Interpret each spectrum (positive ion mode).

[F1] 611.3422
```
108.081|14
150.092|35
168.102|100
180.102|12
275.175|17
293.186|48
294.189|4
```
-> Fragments: 293.186 C16H25N2O3+, 275.175 C16H23N2O2+, 168.102 C9H14NO2+, 150.092 C9H12NO+. Best ion formula, uncertain: C33H47N4O7+. Class: Tetrapyrroles and derivatives. Retention 4.5 min.

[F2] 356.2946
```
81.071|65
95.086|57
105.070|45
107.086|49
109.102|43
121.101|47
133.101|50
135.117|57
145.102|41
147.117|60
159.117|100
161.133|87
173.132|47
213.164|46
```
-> Main product ions: 161.133 C12H17+, 159.117 C12H15+, 81.071 C6H9+. C24H38NO+; most likely C24H41NO3 as [M+H-2H2O]+. No structure assigned. Class: Steroids and steroid derivatives. Retention 4.6 min.
Possible structures (probability): CC(CCC(N)=O)C1CCC2C3CC(O)C4CC(O)CCC4(C)C3CCC12C as [M+H-2H2O]+ (in silico): 0.08; CC(CCC(N)=O)C1CCC2C3C(O)CC4CC(O)CCC4(C)C3CCC12C as [M+H-2H2O]+: 0.04; CC(CCC(N)=O)C1CCC2C3CC=C4CC(O)CCC4(C)C3CCC12C as [M+H-H2O]+: 0.03; none of these: 0.85

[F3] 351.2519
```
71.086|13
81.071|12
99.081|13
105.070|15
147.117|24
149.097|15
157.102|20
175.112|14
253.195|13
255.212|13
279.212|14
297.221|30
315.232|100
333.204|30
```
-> Best ion formula, uncertain: C21H35O4+. This scan alone may not settle the call. Retention 4.8 min.
Possible structures for C21H34O4 [M+H]+ (probability): Pregnanetriolone, CC(O)C1(O)CCC2C3CCC4CC(O)CCC4(C)C3C(=O)CC21C: 0.15; Tetrahydrocorticosterone, CC12CC(O)C3C(CCC4CC(O)CCC43C)C1CCC2C(=O)CO: 0.14; CC(O)C1C(O)CC2C3CCC4CC(O)CCC4(C)C3C(=O)CC21C: 0.03; none of these: 0.68

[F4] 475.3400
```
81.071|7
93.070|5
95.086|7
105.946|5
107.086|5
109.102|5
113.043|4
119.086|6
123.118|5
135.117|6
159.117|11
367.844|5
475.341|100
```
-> Best ion formula, uncertain: C29H47O5+. This scan alone may not settle the call. Retention 5.0 min.

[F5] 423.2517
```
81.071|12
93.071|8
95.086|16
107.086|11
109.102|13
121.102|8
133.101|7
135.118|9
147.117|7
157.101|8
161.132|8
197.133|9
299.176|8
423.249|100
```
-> Best ion formula, uncertain: C25H36NaO4+. Another ion of the same compound would help confirm this. Retention 5.0 min.

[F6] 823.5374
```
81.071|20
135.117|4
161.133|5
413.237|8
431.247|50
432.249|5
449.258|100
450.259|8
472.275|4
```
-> Small ions: 161.133 C12H17+, 81.071 C6H9+. Retention 5.1 min.

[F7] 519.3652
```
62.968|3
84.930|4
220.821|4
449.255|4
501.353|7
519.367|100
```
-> Best ion formula, uncertain: C29H52NaO6+. This scan alone may not settle the call. Retention 5.2 min.

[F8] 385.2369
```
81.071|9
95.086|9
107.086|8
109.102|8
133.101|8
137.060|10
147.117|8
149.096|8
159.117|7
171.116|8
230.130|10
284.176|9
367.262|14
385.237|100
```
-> Main product ions: 137.060 C8H9O2+, 133.101 C10H13+, 95.086 C7H11+, 81.071 C6H9+. Ion formula C24H33O4+; adduct and structure open. Retention 5.4 min.

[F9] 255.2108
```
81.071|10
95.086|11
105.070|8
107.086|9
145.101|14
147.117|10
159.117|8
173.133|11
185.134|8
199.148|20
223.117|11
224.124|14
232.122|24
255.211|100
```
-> Fragments: 199.148 C15H19+, 173.133 C13H17+, 147.117 C11H15+, 145.101 C11H13+, 95.086 C7H11+, 81.071 C6H9+. Best ion formula, uncertain: C19H27+. Retention 5.5 min.

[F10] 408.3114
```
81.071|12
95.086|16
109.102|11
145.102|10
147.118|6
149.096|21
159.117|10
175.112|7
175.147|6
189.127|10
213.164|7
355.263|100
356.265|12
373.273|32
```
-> Main product ions: 149.096 C10H13O+, 109.102 C8H13+, 95.086 C7H11+, 81.071 C6H9+. Ion formula C24H42NO4+; adduct and structure open. Retention 5.5 min.

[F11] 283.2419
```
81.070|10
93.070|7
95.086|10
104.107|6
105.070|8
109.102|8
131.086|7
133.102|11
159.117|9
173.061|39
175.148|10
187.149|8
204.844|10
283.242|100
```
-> Fragments: 187.149 C14H19+, 175.148 C13H19+, 159.117 C12H15+, 133.102 C10H13+, 95.086 C7H11+, 81.070 C6H9+. Ion formula C21H31+; adduct and structure open. Retention 5.6 min.
Possible structures (probability): Allylestrenol, C=CCC1(O)CCC2C3CCC4=CCCCC4C3CCC21C as [M+H-H2O]+: 0.22; C=CC1(C)CCCC2(C)c3ccc(C(C)C)cc3CCC12 as [M+H]+: 0.04; C=C1C(C)C2CCC(C)C3=C2C(C(=C)CC3)C1C=C(C)C as [M+H]+: 0.04; none of these: 0.70

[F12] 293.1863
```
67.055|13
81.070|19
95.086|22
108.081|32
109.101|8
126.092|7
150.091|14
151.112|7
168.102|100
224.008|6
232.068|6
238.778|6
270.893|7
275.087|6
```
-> Best ion formula, uncertain: C19H26NaO+. Another ion of the same compound would help confirm this. Some main peaks are unassigned, so the spectrum may be mixed. Retention 5.6 min.

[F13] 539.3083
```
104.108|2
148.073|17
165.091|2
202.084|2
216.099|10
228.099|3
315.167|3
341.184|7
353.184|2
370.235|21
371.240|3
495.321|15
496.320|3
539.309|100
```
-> C29H44N2NaO6+; most likely C29H44N2O6 as [M+Na]+. No structure assigned. Retention 5.8 min.

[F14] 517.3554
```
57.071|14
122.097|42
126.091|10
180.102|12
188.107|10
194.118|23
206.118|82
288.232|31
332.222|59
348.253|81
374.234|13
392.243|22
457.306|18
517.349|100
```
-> Small ions: 126.091 C7H12NO+, 122.097 C8H12N+. Retention 5.8 min.

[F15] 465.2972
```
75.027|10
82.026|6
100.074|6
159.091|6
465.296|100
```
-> Best ion formula, uncertain: C28H42NaO4+. Another ion of the same compound would help confirm this. Retention 6.0 min.

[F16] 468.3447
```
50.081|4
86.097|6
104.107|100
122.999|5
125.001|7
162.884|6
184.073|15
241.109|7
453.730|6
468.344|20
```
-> Fragment formulas: 184.073 C5H15NO4P+, 125.001 C2H6O4P+, 104.107 C5H14NO+. Probably LPC O-15:0, C23H50NO6P, as [M+H]+. Retention 6.1 min.

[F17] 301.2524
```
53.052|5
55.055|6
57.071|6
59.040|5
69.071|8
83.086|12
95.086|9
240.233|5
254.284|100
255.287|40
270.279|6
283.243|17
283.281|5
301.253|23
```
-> Ion formula C21H33O+; adduct and structure open. This scan alone may not settle the call. Some main peaks are unassigned, so the spectrum may be mixed. Retention 6.2 min.

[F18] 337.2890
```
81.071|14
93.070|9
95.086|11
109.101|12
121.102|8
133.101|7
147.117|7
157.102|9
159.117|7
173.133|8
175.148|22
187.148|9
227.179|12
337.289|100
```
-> Fragments: 175.148 C13H19+, 109.101 C8H13+, 81.071 C6H9+. Best ion formula, uncertain: C25H37+. Retention 6.4 min.

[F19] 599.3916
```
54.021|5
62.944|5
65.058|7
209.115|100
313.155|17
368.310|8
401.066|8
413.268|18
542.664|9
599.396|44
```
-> Fragments: 413.268 C24H38NaO4+, 209.115 C10H18NaO3+. Best ion formula, uncertain: C34H56NaO7+. Retention 6.7 min.

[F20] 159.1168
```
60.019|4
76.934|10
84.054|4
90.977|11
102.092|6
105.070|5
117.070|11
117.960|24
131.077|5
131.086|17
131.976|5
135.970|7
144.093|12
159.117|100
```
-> Ion formula C12H15+; adduct and structure open. This scan alone may not settle the call. Retention 6.8 min.

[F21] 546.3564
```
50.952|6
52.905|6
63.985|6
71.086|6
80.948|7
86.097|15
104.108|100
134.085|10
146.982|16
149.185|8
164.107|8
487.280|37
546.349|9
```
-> Small ions: 104.108 C5H14NO+, 71.086 C5H11+. Commonly read as 104.108 (choline), though other structures fit. Retention 6.9 min.

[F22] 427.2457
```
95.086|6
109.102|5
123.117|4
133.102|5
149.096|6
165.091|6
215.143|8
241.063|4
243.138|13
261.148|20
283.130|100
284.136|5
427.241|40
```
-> Fragments: 283.130 C16H20NaO3+, 243.138 C16H19O2+, 215.143 C15H19O+, 149.096 C10H13O+. Best ion formula, uncertain: C24H36NaO5+. Retention 7.2 min.

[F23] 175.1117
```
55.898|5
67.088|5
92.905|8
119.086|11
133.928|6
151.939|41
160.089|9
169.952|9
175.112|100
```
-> Best ion formula, uncertain: C12H15O+. The call may need more than this one scan. Retention 8.2 min.

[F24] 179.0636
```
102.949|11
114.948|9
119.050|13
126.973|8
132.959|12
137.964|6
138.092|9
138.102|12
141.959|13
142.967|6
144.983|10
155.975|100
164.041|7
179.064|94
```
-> Unknown. Retention 11.8 min.

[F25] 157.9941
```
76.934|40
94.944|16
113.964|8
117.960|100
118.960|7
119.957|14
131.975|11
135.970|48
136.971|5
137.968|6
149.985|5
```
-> Reads as inorganic or metal-containing ion. Retention 11.9 min.

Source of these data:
Organism: Rattus norvegicus
Acquired on: Q Exactive
Sample metadata: extract: methanol-water methanol-water (1:1); method: C18 reverse phase, positive mode, Q Exactive; sleep: ad libitum; time: time point 4; latitude and longitude as deposited: 42.06 N, 87.67 W; material: feces; strain: Sprague Dawley; treatment: prebiotic diet (GOS and polydextrose)
Project: ONR Primary - Stool and Plasma
Accession: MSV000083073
